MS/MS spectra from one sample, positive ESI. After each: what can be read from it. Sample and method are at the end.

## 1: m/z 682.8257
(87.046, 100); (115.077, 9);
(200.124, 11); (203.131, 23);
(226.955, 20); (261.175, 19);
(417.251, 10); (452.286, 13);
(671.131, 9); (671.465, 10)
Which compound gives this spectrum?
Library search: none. No formula scored well. Low-mass fragments fit 115.077 C6H11O2+. RT 11.8 min.

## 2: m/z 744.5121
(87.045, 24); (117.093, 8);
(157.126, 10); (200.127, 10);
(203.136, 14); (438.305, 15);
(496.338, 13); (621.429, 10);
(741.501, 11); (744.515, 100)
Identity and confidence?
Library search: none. No formula scored well. Low-mass fragments fit 117.093 C6H13O2+, 87.045 C4H7O2+. RT 10.7 min.

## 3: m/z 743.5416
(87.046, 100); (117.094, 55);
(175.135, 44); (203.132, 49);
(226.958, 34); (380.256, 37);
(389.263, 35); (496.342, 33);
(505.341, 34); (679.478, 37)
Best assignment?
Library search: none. No formula scored well. Low-mass fragments fit 87.046 C4H7O2+. RT 10.8 min.

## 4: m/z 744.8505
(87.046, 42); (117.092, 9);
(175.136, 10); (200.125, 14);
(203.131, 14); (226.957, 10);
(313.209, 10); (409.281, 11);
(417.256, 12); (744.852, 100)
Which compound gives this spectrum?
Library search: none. No formula scored well. Low-mass fragments fit 117.092 C6H13O2+. RT 10.7 min.

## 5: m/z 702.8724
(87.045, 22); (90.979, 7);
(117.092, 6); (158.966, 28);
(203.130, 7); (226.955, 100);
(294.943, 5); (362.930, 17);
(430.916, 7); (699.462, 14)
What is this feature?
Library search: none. No formula scored well. Low-mass fragments fit 117.092 C6H13O2+, 87.045 C4H7O2+. RT 12.0 min.

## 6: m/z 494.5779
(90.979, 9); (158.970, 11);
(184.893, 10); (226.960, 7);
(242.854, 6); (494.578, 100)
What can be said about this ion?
Likely inorganic or metal-containing ion. (p = 0.80). RT 10.2 min.

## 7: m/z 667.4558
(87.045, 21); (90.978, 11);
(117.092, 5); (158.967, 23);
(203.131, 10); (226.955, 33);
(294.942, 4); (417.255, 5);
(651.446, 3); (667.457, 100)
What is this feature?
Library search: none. No formula scored well. Low-mass fragments fit 117.092 C6H13O2+, 87.045 C4H7O2+. RT 11.5 min.

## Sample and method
Organism or sample type: Mus musculus
MS platform: maXis
Preparation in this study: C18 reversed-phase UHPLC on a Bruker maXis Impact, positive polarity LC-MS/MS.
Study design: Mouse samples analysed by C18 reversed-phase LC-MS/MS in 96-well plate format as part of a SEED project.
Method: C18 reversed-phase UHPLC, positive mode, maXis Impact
Project: SEED - select analysis files
